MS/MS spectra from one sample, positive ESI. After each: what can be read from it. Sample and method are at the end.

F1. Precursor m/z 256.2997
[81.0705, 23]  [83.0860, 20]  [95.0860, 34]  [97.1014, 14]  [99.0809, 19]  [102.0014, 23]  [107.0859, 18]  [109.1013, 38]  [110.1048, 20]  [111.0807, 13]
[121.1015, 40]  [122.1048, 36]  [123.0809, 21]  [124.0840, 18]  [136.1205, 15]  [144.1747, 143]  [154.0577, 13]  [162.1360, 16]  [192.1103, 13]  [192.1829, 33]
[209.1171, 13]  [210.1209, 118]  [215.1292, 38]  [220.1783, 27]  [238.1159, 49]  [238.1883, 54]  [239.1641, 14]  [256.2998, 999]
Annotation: Ion formula probably C17H38N+. RT 9.4 min.

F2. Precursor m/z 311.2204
[111.0442, 43](C6H7O2+)  [153.0544, 93](C8H9O3+)  [181.0493, 47]  [181.1220, 35]  [191.1064, 52]  [209.1169, 999](C12H17O3+)  [237.1118, 803]  [255.1223, 152]  [266.1827, 60]  [293.1743, 67]
Annotation: Ion formula probably C18H31O4+. Estimated probability 0.65. RT 9.5 min.

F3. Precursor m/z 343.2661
[77.0060, 235](C2H5OS+)  [81.0705, 189](C6H9+)  [83.0862, 70](C6H11+)  [95.0164, 999](C2H7O2S+)  [95.0861, 250](C7H11+)  [97.1017, 66](C7H13+)  [107.0857, 30]  [109.1016, 154](C8H13+)  [117.0370, 37]  [118.0321, 40]
[121.1014, 34]  [123.1171, 62](C9H15+)  [132.0445, 75]  [135.1169, 44](C10H15+)  [252.0952, 39]  [259.1719, 35]  [287.2026, 42]  [307.2467, 40](C20H35S+)  [325.2558, 510](C20H37OS+)  [343.2670, 91](C20H39O2S+ (precursor))
Annotation: Likely formula C20H38O2S ([M+H]+, ion C20H39O2S+). Estimated probability 0.75. RT 9.5 min.
Candidates for C20H38O2S [M+H]+, with the chance of each: CCCCCC=CCC=CCCCCCCCCS(=O)CCO (in silico) (0.18); other (0.82)

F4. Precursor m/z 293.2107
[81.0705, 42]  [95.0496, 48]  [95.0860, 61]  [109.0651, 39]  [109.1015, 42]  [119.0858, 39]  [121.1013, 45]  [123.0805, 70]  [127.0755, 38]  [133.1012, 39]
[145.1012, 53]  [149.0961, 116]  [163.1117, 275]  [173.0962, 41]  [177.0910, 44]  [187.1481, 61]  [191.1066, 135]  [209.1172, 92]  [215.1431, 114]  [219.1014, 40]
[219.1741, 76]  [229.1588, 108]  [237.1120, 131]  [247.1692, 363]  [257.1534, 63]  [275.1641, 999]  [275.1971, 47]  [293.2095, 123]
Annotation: The ion is C18H29O3+. RT 9.5 min.

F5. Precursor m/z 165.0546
[81.0705, 102](C6H9+)  [83.0609, 63]  [91.0548, 40](C7H7+)  [93.0702, 40](C7H9+)  [95.0496, 56](C6H7O+)  [95.0860, 182]  [105.0699, 54]  [107.0607, 30]  [107.0858, 85]  [109.0651, 54](C7H9O+)
[109.1015, 324]  [111.0444, 34]  [119.0858, 108]  [121.1012, 59]  [123.0443, 900](C7H7O2+)  [123.0806, 215]  [123.1169, 73]  [124.0868, 29]  [137.0598, 122](C8H9O2+)  [137.0961, 66]
[142.0257, 43]  [147.0802, 68]  [147.1170, 38]  [148.0868, 48]  [165.0546, 999](C9H9O3+ (precursor))
Annotation: Ion formula probably C9H9O3+. Estimated probability 0.83. RT 9.6 min.

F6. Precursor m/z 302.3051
[81.0704, 19](C6H9+)  [83.0860, 13]  [85.1017, 83](C6H13+)  [88.0762, 378](C4H10NO+)  [95.0860, 28](C7H11+)  [102.0917, 26](C5H12NO+)  [106.0866, 242](C4H12NO2+)  [109.1015, 23](C8H13+)  [113.0599, 22]  [116.0709, 13]
[121.1015, 13]  [123.1171, 14]  [131.0703, 13]  [133.1012, 23]  [134.1046, 18]  [149.1327, 12]  [241.2161, 146]  [249.1852, 18]  [267.1946, 20]  [284.2578, 13]
[284.2938, 60]  [285.2056, 27]  [302.3046, 999](C18H40NO2+ (precursor))
Annotation: The ion is C18H40NO2+. Estimated probability 1.00. RT 9.7 min.
Candidates, with the chance of each: stearic acid, CCCCCCCCCCCCCCCCCC(=O)O as [M+NH4]+ (0.30); 2,2'-(Tetradecylimino)diethanol, CCCCCCCCCCCCCCN(CCO)CCO as [M+H]+ (0.24); other (0.46)

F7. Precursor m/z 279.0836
[81.0705, 21](C6H9+)  [95.0496, 25](C6H7O+)  [95.0860, 24]  [105.0337, 23](C7H5O+)  [107.0859, 16]  [109.1014, 20]  [121.1013, 19]  [123.0807, 16]  [125.0056, 50](C6H5OS+)  [131.0492, 41](C9H7O+)
[147.0261, 16](C9H7S+)  [154.0777, 14]  [163.1117, 12]  [173.0419, 24](C11H9S+)  [201.0367, 263](C12H9OS+)  [202.0442, 12]  [204.0932, 23]  [219.0569, 16]  [221.0420, 11](C15H9S+)  [222.0494, 14]
[223.0572, 24]  [228.0930, 18]  [237.0727, 28]  [246.1036, 48](C18H14O+•)  [251.0523, 52](C16H11OS+)  [261.0731, 102](C18H13S+)  [262.0808, 199](C18H14S+•)  [279.0836, 999](C18H15OS+ (precursor))
Annotation: Ion formula probably C18H15OS+. Estimated probability 0.81. RT 9.7 min.

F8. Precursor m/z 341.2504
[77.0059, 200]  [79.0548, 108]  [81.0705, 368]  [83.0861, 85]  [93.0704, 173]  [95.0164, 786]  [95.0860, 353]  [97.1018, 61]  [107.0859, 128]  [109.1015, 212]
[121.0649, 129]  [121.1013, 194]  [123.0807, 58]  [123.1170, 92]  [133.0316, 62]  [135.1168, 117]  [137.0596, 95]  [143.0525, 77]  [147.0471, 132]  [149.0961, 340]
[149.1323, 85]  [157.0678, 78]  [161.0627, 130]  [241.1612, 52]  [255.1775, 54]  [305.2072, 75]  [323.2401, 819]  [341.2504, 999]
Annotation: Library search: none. Candidate ion formulas, none certain: C20H37O2S+ (score 0.73, explains 89%). Assuming C20H37O2S+: assigned ions: 323.2401 C20H35OS+, 255.1775 C15H27OS+, 161.0627 C7H13O2S+, 157.0678 C8H13OS+, 149.1323 C11H17+, 149.0961 C10H13O+, 147.0471 C6H11O2S+, 143.0525 C7H11OS+, 137.0596 C8H9O2+, 135.1168 C10H15+, 133.0316 C5H9O2S+, 123.1170 C9H15+, 121.0649 C8H9O+, 109.1015 C8H13+, 107.0859 C8H11+, 97.1018 C7H13+, 95.0860 C7H11+, 95.0164 C2H7O2S+, 93.0704 C7H9+, 83.0861 C6H11+, 81.0705 C6H9+, 79.0548 C6H7+, 77.0059 C2H5OS+. Losses from the precursor: H2O to 323.2401. RT 9.8 min.

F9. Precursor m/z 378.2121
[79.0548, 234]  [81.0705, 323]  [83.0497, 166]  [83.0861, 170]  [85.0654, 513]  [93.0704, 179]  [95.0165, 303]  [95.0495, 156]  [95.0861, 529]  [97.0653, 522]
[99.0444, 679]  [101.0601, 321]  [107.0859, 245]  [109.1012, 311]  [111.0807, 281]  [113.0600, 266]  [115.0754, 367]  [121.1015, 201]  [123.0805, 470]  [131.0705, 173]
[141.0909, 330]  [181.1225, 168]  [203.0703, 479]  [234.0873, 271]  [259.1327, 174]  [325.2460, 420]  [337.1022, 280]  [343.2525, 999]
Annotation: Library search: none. No confident formula. By mass alone: 131.0705 C6H11O3+, 113.0600 C6H9O2+, 111.0807 C7H11O+, 109.1012 C8H13+, 107.0859 C8H11+, 101.0601 C5H9O2+, 99.0444 C5H7O2+, 97.0653 C6H9O+, 95.0861 C7H11+, 95.0495 C6H7O+, 93.0704 C7H9+, 85.0654 C5H9O+, 83.0861 C6H11+, 83.0497 C5H7O+, 81.0705 C6H9+, 79.0548 C6H7+. RT 9.8 min.

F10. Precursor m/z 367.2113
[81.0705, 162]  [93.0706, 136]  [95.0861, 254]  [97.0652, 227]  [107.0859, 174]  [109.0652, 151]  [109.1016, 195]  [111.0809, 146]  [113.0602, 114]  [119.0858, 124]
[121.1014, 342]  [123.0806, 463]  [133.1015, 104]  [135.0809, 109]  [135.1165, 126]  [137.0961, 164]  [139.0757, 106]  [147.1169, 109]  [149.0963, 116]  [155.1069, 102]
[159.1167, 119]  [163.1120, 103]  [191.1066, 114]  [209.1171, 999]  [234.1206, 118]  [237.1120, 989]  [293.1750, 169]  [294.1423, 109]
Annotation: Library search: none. Candidate ion formulas, none certain: C20H31O6+ (score 0.84, explains 93%). Assuming C20H31O6+: fragment formulas: 293.1750 C17H25O4+, 237.1120 C13H17O4+, 209.1171 C12H17O3+, 191.1066 C12H15O2+, 163.1120 C11H15O+, 159.1167 C12H15+, 155.1069 C9H15O2+, 149.0963 C10H13O+, 147.1169 C11H15+, 139.0757 C8H11O2+, 135.1165 C10H15+, 119.0858 C9H11+, 113.0602 C6H9O2+, 111.0809 C7H11O+, 109.1016 C8H13+, 109.0652 C7H9O+, 107.0859 C8H11+, 97.0652 C6H9O+, 95.0861 C7H11+, 93.0706 C7H9+, 81.0705 C6H9+. RT 9.9 min.

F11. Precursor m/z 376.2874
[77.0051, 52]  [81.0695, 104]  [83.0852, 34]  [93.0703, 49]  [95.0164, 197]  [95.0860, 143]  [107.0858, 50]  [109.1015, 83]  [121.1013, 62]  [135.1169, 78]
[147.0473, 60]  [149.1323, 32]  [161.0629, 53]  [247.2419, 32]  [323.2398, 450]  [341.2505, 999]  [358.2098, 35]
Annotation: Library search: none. No confident formula. Losses from the precursor: H2O + NH3 to 341.2505. By mass alone: 135.1169 C10H15+, 109.1015 C8H13+, 95.0860 C7H11+, 81.0695 C6H9+. RT 9.9 min.

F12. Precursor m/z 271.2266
[81.0705, 829](C6H9+)  [83.0861, 594](C6H11+)  [91.0546, 212](C7H7+)  [93.0704, 264](C7H9+)  [95.0860, 976](C7H11+)  [97.0654, 263](C6H9O+)  [97.1016, 468](C7H13+)  [105.0703, 339](C8H9+)  [107.0859, 385](C8H11+)  [109.1014, 725](C8H13+)
[111.1172, 272](C8H15+)  [119.0857, 530](C9H11+)  [121.1013, 386]  [123.0806, 332]  [123.1169, 398](C9H15+)  [133.1012, 832]  [135.1169, 349](C10H15+)  [137.0961, 361]  [137.1325, 203](C10H17+)  [147.1167, 367](C11H15+)
[149.1323, 223](C11H17+)  [151.1117, 208]  [161.1325, 378]  [169.1224, 275](C10H17O2+)  [217.1950, 880](C16H25+)  [235.2056, 656](C16H27O+)  [239.0877, 200]  [254.1124, 999]
Annotation: Likely formula C16H30O3 ([M+H]+, ion C16H31O3+). Estimated probability 0.85. RT 10.0 min.

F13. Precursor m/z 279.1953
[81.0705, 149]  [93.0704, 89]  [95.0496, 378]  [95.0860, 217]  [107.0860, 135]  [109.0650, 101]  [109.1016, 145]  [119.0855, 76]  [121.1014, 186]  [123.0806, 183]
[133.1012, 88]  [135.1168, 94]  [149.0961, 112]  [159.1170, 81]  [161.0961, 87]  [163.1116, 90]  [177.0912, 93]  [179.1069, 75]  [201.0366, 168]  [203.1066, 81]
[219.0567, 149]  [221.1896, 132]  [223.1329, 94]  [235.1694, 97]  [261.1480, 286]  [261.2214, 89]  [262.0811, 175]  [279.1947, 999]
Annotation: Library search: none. No confident formula. Losses from the precursor: C4H8 to 223.1329. By mass alone: 159.1170 C12H15+, 135.1168 C10H15+, 119.0855 C9H11+, 109.1016 C8H13+, 109.0650 C7H9O+, 107.0860 C8H11+, 95.0860 C7H11+, 95.0496 C6H7O+, 93.0704 C7H9+, 81.0705 C6H9+. RT 10.0 min.

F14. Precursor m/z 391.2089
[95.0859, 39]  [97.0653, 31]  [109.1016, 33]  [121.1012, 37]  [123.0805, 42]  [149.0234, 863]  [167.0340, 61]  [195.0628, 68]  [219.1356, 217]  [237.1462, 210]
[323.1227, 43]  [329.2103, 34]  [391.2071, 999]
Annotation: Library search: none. No confident formula. RT 10.0 min.

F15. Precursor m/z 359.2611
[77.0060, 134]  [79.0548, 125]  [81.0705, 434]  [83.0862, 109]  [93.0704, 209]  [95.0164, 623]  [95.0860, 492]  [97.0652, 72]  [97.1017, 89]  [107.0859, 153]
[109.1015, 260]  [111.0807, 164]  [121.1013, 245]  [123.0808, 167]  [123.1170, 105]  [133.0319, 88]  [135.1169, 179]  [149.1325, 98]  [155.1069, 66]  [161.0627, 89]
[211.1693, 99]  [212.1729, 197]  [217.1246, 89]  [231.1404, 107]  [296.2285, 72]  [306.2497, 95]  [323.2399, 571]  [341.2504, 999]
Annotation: Ion formula probably C19H36NO5+. What was isolated is the M+1 isotope of that ion. Estimated probability 0.81. RT 10.0 min.

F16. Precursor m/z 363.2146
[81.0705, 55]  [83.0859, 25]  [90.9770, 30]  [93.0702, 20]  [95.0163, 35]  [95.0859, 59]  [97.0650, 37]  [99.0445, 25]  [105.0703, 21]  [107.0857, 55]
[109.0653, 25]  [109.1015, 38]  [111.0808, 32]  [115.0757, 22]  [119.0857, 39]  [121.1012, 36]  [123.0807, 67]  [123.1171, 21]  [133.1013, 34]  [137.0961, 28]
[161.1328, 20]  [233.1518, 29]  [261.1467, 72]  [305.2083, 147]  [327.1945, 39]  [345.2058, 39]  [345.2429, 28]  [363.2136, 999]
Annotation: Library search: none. No confident formula. Losses from the precursor: H2O to 345.2058, 2 H2O to 327.1945. By mass alone: 161.1328 C12H17+, 123.1171 C9H15+, 119.0857 C9H11+, 115.0757 C6H11O2+, 111.0808 C7H11O+, 109.1015 C8H13+, 109.0653 C7H9O+, 107.0857 C8H11+, 105.0703 C8H9+, 99.0445 C5H7O2+, 97.0650 C6H9O+, 95.0859 C7H11+, 93.0702 C7H9+, 83.0859 C6H11+, 81.0705 C6H9+. RT 10.1 min.

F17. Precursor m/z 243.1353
[81.0704, 50](C6H9+)  [83.0861, 37](C6H11+)  [95.0494, 16](C6H7O+)  [95.0859, 72](C7H11+)  [97.0649, 17](C6H9O+)  [97.1012, 15](C7H13+)  [105.0701, 23](C8H9+)  [109.0651, 25](C7H9O+)  [109.1014, 57](C8H13+)  [119.0858, 98](C9H11+)
[123.0442, 142](C7H7O2+)  [123.0805, 19]  [123.1171, 35](C9H15+)  [133.0649, 212](C9H9O+)  [133.1012, 16]  [137.0598, 115](C8H9O2+)  [147.0805, 27](C10H11O+)  [147.1166, 15](C11H15+)  [159.1169, 16](C12H15+)  [165.1643, 15]
[173.0960, 16](C12H13O+)  [183.1168, 18](C14H15+)  [197.1319, 20]  [197.1901, 44]  [210.1049, 19]  [225.1269, 19]  [225.1852, 21]  [243.1361, 999](C14H20NaO2+ (precursor))
Annotation: Ion formula probably C14H20NaO2+. Estimated probability 0.66. RT 10.1 min.

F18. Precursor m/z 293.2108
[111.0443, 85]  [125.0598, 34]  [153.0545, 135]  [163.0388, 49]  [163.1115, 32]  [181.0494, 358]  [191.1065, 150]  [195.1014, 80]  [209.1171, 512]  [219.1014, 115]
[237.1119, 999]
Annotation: The ion is C18H29O3+. This ion alone may not settle the call. Much of the strong signal is not assigned to this ion. RT 10.1 min.

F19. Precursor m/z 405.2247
[81.0704, 37]  [95.0859, 39]  [97.0652, 42](C6H9O+)  [109.1017, 34]  [119.0856, 37]  [121.1013, 30]  [123.0807, 34]  [153.0159, 41](C5H6NaO4+)  [161.1328, 31]  [171.1167, 32]
[172.9933, 86]  [203.0679, 74](C10H12NaO3+)  [259.0940, 999](C13H16NaO4+)  [259.1298, 113]  [260.1014, 31]  [275.0889, 566](C13H16NaO5+)  [315.1573, 76](C17H24NaO4+)  [316.1646, 219](C17H25NaO4+•)  [328.0133, 40]  [349.1628, 103](C17H26NaO6+)
[405.2227, 278](C21H34NaO6+ (precursor))
Annotation: Ion formula probably C21H34NaO6+. Estimated probability 0.60. RT 10.3 min.

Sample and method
Mass spectrometer: Q Exactive
Method: IODA acquisition, positive mode
Run type: blank
Title: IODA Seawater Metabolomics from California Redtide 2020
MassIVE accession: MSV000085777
